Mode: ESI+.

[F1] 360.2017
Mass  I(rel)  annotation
60.0812  0.11  C3H10N+
79.0544  0.04  C6H7+
85.0285  0.52  C4H5O2+
93.0697  0.04  C7H9+
102.0914  0.08  C5H12NO+
107.0855  0.09  C8H11+
114.0662  0.12
125.0961  0.07  C8H13O+
135.0803  0.06  C9H11O+
144.1017  0.03  C7H14NO2+
153.0910  0.36  C9H13O2+
163.0758  0.06  C10H11O2+ loss of C7H19NO5
183.1492  0.03
185.0809  0.05  C9H13O4+ loss of C8H17NO3
199.0961  0.05  C10H15O4+ loss of C7H15NO3
213.0479  0.03
237.1119  0.13
245.0891  0.04
255.1227  0.15  C13H19O5+ loss of C4H11NO2
283.1180  0.03  C14H19O6+ loss of C3H11NO
314.1958  0.25  C16H28NO5+ loss of CH2O2
360.2015  1.00  precursor
Annotation: Tentatively the lipid CAR 10:2;O3 (C17H29NO7, [M+H]+). Retention time: 0.9 min.

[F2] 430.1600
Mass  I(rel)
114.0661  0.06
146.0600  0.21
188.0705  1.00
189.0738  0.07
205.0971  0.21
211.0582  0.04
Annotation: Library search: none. Ranked ion formulas (unconfirmed): C21H24N3O7+ (97% of fragment height). Top candidate: [M+H]+ of C21H23N3O7. Assuming C21H24N3O7+: fragment formulas: 205.0971 C11H13N2O2+, 188.0705 C11H10NO2+, 146.0600 C9H8NO+, 114.0661 C4H8N3O+. Retention time: 0.9 min.

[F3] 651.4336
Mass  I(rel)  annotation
69.9068  0.06
79.1060  0.05
101.1230  0.06
112.0866  0.06
132.1022  0.07  C6H14NO2+
140.0825  0.06
146.0597  0.12  C9H8NO+
187.1076  0.06  C8H15N2O3+
188.0703  1.00  C11H10NO2+
205.0973  0.35  C11H13N2O2+
268.9986  0.08
281.1113  0.08
323.1228  0.08  C15H19N2O6+
462.2480  0.07
584.1931  0.07
Annotation: Ion formula probably C39H59N2O6+. Retention time: 1.0 min.

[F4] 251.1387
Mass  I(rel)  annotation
84.0808  0.07  C5H10N+ loss of C8H9NO3
105.0334  1.00  C7H5O+ benzoyl
137.0597  0.07  C8H9O2+ loss of C5H10N2O
188.1069  0.86  C12H14NO+ loss of CH5NO2
189.1105  0.04
251.1388  0.21  precursor
Annotation: [M+H]+ of C13H18N2O3, probably 2-amino-6-(phenylformamido)hexanoic acid, NC(CCCCNC(=O)c1ccccc1)C(=O)O. Class: Carboxylic acids and derivatives. Retention time: 1.0 min.
Structure candidates for C13H18N2O3 [M+H]+, most likely first: 2-amino-6-(phenylformamido)hexanoic acid, NC(CCCCNC(=O)c1ccccc1)C(=O)O (0.72); 6-amino-2-benzamidohexanoic acid, NCCCCC(NC(=O)c1ccccc1)C(=O)O (0.05); something else (0.23)

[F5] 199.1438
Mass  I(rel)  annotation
74.0968  0.06  C4H12N+ loss of C6H7NO2
93.0699  0.09  C7H9+ loss of C3H10N2O2
97.0760  0.09  C5H9N2+ loss of C5H10O2
107.0855  0.06  C8H11+ loss of C2H8N2O2
109.0759  0.04  C6H9N2+ loss of C4H10O2
127.0684  0.04
135.0076  0.06
135.0802  0.12  C9H11O+ loss of CH8N2O
135.0915  0.04  C8H11N2+ loss of C2H8O2
138.1276  0.04  C9H16N+ loss of CH3NO2
152.0713  0.05
153.0909  0.09  C9H13O2+ loss of CH6N2
153.1023  0.05  C8H13N2O+ loss of C2H6O
153.1386  0.59  C9H17N2+ loss of CH2O2
154.0859  0.07  C8H12NO2+ loss of C2H7N
163.0748  0.05
163.0867  0.08
171.0874  0.09
180.1010  0.05
181.0829  0.06
181.0987  0.07
199.1440  1.00  precursor
Annotation: The ion is C10H19N2O2+. Retention time: 1.0 min.
Structure candidates, most likely first: Homoveratrylamine, COc1ccc(CCN)cc1OC as [M+NH4]+ (0.30); 2-(3-cyanopropylamino)-4-methylpentanoic acid, CC(C)CC(NCCCC#N)C(=O)O as [M+H]+ (0.15); something else (0.55)

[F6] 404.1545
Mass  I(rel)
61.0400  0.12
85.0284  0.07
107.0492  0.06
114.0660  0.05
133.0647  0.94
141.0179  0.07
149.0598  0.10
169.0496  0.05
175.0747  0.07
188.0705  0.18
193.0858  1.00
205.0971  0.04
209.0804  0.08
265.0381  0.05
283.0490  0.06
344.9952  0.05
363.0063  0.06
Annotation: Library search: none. No confident formula. Low-mass fragments fit 169.0496 C8H9O4+, 107.0492 C7H7O+, 85.0284 C4H5O2+. Retention time: 1.0 min.

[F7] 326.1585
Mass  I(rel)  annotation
60.0812  0.07  C3H10N+
70.0656  0.05  C4H8N+
72.0810  0.29  C4H10N+
84.9597  0.05
85.0284  0.49  C4H5O2+
114.0659  0.07
116.9968  0.06
120.0441  0.09  C7H6NO+
131.0489  0.08  C9H7O+ loss of C7H17NO5
132.0443  1.00  C8H6NO+ loss of C8H18O5
135.0077  0.08
137.0595  0.06  C8H9O2+ loss of C8H15NO4
150.0547  0.11  C8H8NO2+ loss of C8H16O4
165.0545  0.36  C9H9O3+ loss of C7H15NO3
166.0861  0.35  C9H12NO2+ loss of C7H12O4
167.0899  0.06
183.0644  0.05  C9H11O4+ loss of C7H13NO2
194.1037  0.15
239.0333  0.10
257.0441  0.06
267.0852  0.06  C13H15O6+ loss of C3H9N
326.1599  0.32  precursor
Annotation: C16H24NO6+; most likely C16H23NO6 as [M+H]+. No structure assigned. Retention time: 1.0 min.

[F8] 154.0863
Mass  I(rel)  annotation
67.0546  0.09  C5H7+ loss of C3H5NO2
69.0702  0.08  C5H9+ loss of C3H3NO2
79.0544  0.11  C6H7+ loss of C2H5NO2
81.0699  0.29  C6H9+ loss of C2H3NO2
93.0698  0.41  C7H9+ loss of CH3NO2
95.0490  0.10  C6H7O+ loss of C2H5NO
95.0854  0.22  C7H11+ loss of CHNO2
107.0855  0.38
108.0443  0.08  C6H6NO+ loss of C2H6O
109.0649  0.22  C7H9O+ loss of CH3NO
109.1010  0.14
110.0600  0.14  C6H8NO+ loss of C2H4O
111.0438  0.14  C6H7O2+ loss of C2H5N
113.9635  0.12
125.0708  0.10
126.0550  0.20  C6H8NO2+ loss of C2H4
126.0913  0.15  C7H12NO+ loss of CO
135.1167  0.14
136.0392  1.00
136.0756  0.14  C8H10NO+ loss of H2O
137.0596  0.13  C8H9O2+ loss of NH3
154.0861  0.69  precursor
Annotation: Ion formula probably C8H12NO2+. Retention time: 1.0 min.

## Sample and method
Organism or sample type: Homo sapiens
Instrument: Q Exactive
Material: urine
Method: C18 RP-UHPLC, positive mode, Q Exactive
Data set: IIN - Seed Urine Data
MassIVE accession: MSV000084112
